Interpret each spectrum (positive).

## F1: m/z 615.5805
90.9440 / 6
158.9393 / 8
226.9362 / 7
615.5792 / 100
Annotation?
Tentative composition C38H76N2NaO2+. This scan alone may not settle the call. Elutes at 538 s.

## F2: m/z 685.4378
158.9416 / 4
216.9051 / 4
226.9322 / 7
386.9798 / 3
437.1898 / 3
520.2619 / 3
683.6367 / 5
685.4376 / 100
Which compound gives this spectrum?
Tentative composition C42H63NaO4P+. Another ion of the same compound would help confirm this. Elutes at 539 s.

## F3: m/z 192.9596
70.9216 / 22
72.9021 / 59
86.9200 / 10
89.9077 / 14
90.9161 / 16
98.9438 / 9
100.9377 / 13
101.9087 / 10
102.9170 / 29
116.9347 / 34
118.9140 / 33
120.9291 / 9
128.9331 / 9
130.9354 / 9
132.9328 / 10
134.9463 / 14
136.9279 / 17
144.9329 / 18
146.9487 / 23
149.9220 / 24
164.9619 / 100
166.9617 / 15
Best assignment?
Reads as inorganic or metal-containing ion. Elutes at 567 s.

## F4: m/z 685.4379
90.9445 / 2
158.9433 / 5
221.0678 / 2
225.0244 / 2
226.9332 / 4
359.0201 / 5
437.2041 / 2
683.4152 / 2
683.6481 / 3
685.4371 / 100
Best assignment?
Composition C42H63NaO4P+; not identified further. Another ion of the same compound would help confirm this. Elutes at 532 s.

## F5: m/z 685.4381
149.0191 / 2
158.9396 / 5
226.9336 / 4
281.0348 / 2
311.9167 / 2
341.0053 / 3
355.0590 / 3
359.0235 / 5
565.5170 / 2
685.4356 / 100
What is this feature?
Composition C42H63NaO4P+; not identified further. Another ion of the same compound would help confirm this. Elutes at 534 s.

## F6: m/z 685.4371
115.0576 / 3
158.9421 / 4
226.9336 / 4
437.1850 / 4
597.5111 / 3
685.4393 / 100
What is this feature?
Tentative composition C42H63NaO4P+. Another ion of the same compound would help confirm this. Elutes at 538 s.

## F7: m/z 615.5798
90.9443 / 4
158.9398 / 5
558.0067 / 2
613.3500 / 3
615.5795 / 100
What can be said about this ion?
Reads as inorganic or metal-containing ion. This scan alone may not settle the call. Elutes at 541 s.

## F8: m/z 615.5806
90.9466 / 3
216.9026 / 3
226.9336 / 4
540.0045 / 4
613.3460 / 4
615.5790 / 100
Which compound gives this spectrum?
Reads as inorganic or metal-containing ion. This scan alone may not settle the call. Elutes at 545 s.

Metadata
Source: Micrococcus sp.
Mass spectrometer: impact HD
Sample metadata: setting: human skin isolate; extract: SPE HLB, 100% MeOH elution; medium: TSB; material: culture extract of skin isolate
Title: Human Skin Microbiome Isolates
